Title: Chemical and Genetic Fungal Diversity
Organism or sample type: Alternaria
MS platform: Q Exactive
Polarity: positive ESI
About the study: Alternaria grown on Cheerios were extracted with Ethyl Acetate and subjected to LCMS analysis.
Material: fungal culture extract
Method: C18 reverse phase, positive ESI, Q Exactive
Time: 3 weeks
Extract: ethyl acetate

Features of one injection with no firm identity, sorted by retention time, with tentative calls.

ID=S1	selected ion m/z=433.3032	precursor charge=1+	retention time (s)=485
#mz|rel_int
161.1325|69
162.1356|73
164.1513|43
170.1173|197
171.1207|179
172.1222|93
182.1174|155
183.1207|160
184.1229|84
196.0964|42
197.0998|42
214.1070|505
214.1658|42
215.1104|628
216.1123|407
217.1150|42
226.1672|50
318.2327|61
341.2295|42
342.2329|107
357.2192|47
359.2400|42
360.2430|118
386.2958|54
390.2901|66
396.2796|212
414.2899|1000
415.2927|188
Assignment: Small ions: 170.1173 C9H16NO2+, 161.1325 C12H17+.

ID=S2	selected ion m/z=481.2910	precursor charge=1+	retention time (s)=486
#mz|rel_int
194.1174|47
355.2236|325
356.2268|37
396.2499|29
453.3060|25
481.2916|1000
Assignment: C28H42NaO5+; most likely C28H42O5 as [M+Na]+. No structure assigned. A better scan would help confirm this.
Peak assignments: 355.2236 = C21H32NaO3+; 481.2916 = precursor

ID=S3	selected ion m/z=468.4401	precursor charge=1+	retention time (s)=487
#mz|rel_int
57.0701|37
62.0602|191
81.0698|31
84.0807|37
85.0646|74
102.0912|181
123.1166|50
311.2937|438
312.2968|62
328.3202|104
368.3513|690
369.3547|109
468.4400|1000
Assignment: Likely CCCCCCCCCCCCCCCCCC(=O)OCCN1C(C)(C)CC(O)CC1(C)C or a close isomer (C29H57NO3, [M+H]+). Class: Fatty Acyls.
Peak assignments: 57.0701 = C4H9+; 62.0602 = C2H8NO+; 81.0698 = C6H9+; 84.0807 = C5H10N+; 85.0646 = C5H9O+; 102.0912 = C5H12NO+; 123.1166 = C9H15+; 311.2937 = C20H39O2+; 328.3202 = C20H42NO2+; 368.3513 = C23H46NO2+; 468.4400 = precursor
Possible structures for C29H57NO3 [M+H]+ (probability): CCCCCCCCCCCCCCCCCC(=O)OCCN1C(C)(C)CC(O)CC1(C)C 0.71; none of these 0.29

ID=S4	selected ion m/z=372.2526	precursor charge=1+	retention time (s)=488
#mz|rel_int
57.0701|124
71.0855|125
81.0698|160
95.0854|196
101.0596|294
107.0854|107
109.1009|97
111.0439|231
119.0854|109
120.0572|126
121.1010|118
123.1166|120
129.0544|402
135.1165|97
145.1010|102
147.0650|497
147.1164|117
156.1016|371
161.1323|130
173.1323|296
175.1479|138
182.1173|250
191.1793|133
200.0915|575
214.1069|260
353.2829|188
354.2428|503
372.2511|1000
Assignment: C23H34NO3+; most likely C23H33NO3 as [M+H]+. No structure assigned. A better scan would help confirm this.
Peak assignments: 57.0701 = C4H9+; 71.0855 = C5H11+; 81.0698 = C6H9+; 95.0854 = C7H11+; 101.0596 = C5H9O2+; 107.0854 = C8H11+; 109.1009 = C8H13+; 111.0439 = C6H7O2+; 119.0854 = C9H11+; 120.0572 = C8H8O+•; 121.1010 = C9H13+; 123.1166 = C9H15+; 129.0544 = C6H9O3+; 135.1165 = C10H15+; 145.1010 = C11H13+; 147.1164 = C11H15+; 156.1016 = C8H14NO2+; 161.1323 = C12H17+; 173.1323 = C13H17+; 175.1479 = C13H19+; 182.1173 = C10H16NO2+; 191.1793 = C14H23+; 354.2428 = C23H32NO2+; 372.2511 = precursor

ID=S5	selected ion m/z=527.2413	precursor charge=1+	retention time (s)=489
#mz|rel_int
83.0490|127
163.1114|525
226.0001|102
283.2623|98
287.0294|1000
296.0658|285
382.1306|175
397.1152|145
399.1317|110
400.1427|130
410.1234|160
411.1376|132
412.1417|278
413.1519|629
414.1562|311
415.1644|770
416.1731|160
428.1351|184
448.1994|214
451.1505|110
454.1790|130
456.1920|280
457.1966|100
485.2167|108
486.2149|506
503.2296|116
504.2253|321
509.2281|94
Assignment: Tentative formulas, best first: C25H39N2O8S+ (score 0.58, explains 84%). If C25H39N2O8S+: fragment formulas: 486.2149 C23H36NO8S+, 448.1994 C20H34NO8S+, 428.1351 C19H26NO8S+, 416.1731 C19H30NO7S+, 413.1519 C22H25N2O4S+, 412.1417 C19H26NO7S+, 411.1376 C22H23N2O4S+, 400.1427 C18H26NO7S+, 382.1306 C18H24NO6S+, 287.0294 C13H7N2O6+, 283.2623 C18H35O2+, 163.1114 C11H15O+, 83.0490 C5H7O+.

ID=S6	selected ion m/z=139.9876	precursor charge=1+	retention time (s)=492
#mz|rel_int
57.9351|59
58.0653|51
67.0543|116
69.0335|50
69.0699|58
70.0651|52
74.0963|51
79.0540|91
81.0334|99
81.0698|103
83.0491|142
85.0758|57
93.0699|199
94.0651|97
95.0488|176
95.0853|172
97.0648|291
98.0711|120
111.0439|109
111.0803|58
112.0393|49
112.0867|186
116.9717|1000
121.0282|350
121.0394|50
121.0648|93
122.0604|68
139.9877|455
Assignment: Not annotated.

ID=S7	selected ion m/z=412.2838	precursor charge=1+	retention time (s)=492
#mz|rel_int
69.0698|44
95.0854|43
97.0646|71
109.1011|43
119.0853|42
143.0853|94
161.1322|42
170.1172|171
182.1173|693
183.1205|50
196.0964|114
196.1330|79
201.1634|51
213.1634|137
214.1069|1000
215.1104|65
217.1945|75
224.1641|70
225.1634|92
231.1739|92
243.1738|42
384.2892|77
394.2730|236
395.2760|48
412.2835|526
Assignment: Composition C26H38NO3+; not identified further. Class: Prenol lipids.
Peak assignments: 69.0698 = C5H9+; 95.0854 = C7H11+; 97.0646 = C6H9O+; 109.1011 = C8H13+; 119.0853 = C9H11+; 143.0853 = C11H11+; 161.1322 = C12H17+; 170.1172 = C9H16NO2+; 182.1173 = C10H16NO2+; 196.0964 = C10H14NO3+; 196.1330 = C11H18NO2+; 201.1634 = C15H21+; 213.1634 = C16H21+; 217.1945 = C16H25+; 224.1641 = C13H22NO2+; 225.1634 = C17H21+; 231.1739 = C16H23O+; 243.1738 = C17H23O+; 384.2892 = C25H38NO2+; 394.2730 = C26H36NO2+; 412.2835 = precursor

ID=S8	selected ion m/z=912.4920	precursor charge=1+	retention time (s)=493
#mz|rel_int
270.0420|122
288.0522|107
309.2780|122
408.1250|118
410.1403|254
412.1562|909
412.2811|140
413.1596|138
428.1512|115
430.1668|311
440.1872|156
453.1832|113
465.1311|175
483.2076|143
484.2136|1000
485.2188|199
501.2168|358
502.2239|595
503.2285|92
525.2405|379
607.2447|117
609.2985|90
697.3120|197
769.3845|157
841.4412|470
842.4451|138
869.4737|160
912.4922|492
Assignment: Unknown.

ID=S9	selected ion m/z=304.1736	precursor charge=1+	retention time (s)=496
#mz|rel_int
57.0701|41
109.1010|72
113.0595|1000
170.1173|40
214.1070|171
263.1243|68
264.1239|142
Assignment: Ion formula probably C14H26NO6+.
Peak assignments: 57.0701 = C4H9+; 109.1010 = C8H13+; 113.0595 = C6H9O2+; 170.1173 = C9H16NO2+; 214.1070 = C10H16NO4+

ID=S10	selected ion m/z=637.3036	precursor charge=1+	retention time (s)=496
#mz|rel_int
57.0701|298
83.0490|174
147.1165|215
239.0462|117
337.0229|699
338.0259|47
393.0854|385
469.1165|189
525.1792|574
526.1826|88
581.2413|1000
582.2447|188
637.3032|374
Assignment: Ion formula probably C33H51O8P2+.
Peak assignments: 57.0701 = C4H9+; 83.0490 = C5H7O+; 147.1165 = C11H15+; 239.0462 = C11H12O4P+; 337.0229 = C11H15O8P2+; 393.0854 = C15H23O8P2+; 469.1165 = C21H27O8P2+; 525.1792 = C25H35O8P2+; 581.2413 = C29H43O8P2+; 637.3032 = precursor
Possible structures for C33H50O8P2 [M+H]+ (probability): CC(C)(C)c1ccc(OP2(=O)OCC3(CO2)COP(=O)(Oc2ccc(C(C)(C)C)cc2C(C)(C)C)OC3)c(C(C)(C)C)c1 0.47; none of these 0.53

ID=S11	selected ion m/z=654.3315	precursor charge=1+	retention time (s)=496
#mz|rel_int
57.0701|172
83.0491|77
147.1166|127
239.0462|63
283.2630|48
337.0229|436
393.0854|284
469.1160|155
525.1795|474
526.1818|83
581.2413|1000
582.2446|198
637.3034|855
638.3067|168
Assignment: Tentatively CC(C)(C)c1ccc(OP2(=O)OCC3(CO2)COP(=O)(Oc2ccc(C(C)(C)C)cc2C(C)(C)C)OC3)c(C(C)(C)C)c1 (C33H50O8P2, [M+NH4]+). A better scan would help confirm this.
Peak assignments: 57.0701 = C4H9+; 83.0491 = C5H7O+; 147.1166 = C11H15+; 239.0462 = C11H12O4P+; 283.2630 = C18H35O2+; 337.0229 = C11H15O8P2+; 393.0854 = C15H23O8P2+; 469.1160 = C21H27O8P2+; 525.1795 = C25H35O8P2+; 581.2413 = C29H43O8P2+; 637.3034 = C33H51O8P2+
Possible structures for C33H50O8P2 [M+NH4]+ (probability): CC(C)(C)c1ccc(OP2(=O)OCC3(CO2)COP(=O)(Oc2ccc(C(C)(C)C)cc2C(C)(C)C)OC3)c(C(C)(C)C)c1 0.60; none of these 0.40

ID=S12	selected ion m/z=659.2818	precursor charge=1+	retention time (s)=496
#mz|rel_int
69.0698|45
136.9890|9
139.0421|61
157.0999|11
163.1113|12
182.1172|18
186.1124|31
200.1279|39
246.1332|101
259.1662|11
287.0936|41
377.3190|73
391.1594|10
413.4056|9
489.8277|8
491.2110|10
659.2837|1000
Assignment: Small ions: 163.1113 C11H15O+, 69.0698 C5H9+.

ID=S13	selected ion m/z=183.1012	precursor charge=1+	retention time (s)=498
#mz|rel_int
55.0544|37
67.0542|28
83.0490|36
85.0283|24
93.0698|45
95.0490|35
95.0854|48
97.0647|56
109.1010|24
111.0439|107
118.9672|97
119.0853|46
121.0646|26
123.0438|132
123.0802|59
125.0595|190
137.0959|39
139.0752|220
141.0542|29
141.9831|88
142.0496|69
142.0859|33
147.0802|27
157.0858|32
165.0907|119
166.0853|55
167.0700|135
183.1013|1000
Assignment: C10H15O3+; most likely C10H14O3 as [M+H]+. No structure assigned.
Peak assignments: 55.0544 = C4H7+; 67.0542 = C5H7+; 83.0490 = C5H7O+; 85.0283 = C4H5O2+; 93.0698 = C7H9+; 95.0490 = C6H7O+; 95.0854 = C7H11+; 97.0647 = C6H9O+; 109.1010 = C8H13+; 111.0439 = C6H7O2+; 119.0853 = C9H11+; 121.0646 = C8H9O+; 123.0438 = C7H7O2+; 123.0802 = C8H11O+; 125.0595 = C7H9O2+; 137.0959 = C9H13O+; 139.0752 = C8H11O2+; 141.0542 = C7H9O3+; 147.0802 = C10H11O+; 157.0858 = C8H13O3+; 165.0907 = C10H13O2+; 167.0700 = C9H11O3+; 183.1013 = precursor

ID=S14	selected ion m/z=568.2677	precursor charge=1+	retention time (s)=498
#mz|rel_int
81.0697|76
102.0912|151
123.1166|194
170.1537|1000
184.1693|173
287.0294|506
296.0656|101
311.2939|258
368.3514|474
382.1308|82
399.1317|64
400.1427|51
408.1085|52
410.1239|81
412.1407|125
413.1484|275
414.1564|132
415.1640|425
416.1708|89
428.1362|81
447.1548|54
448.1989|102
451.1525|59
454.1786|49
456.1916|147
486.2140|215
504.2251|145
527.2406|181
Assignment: Small ions: 170.1537 C10H20NO+, 123.1166 C9H15+, 102.0912 C5H12NO+, 81.0697 C6H9+.

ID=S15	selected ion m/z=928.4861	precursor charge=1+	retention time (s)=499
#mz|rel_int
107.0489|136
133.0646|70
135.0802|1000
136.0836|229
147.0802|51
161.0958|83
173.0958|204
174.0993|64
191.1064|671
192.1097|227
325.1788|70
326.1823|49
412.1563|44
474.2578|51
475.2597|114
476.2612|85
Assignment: Ion formula probably C57H68NO10+. What was isolated is the M+2 isotope of that ion.
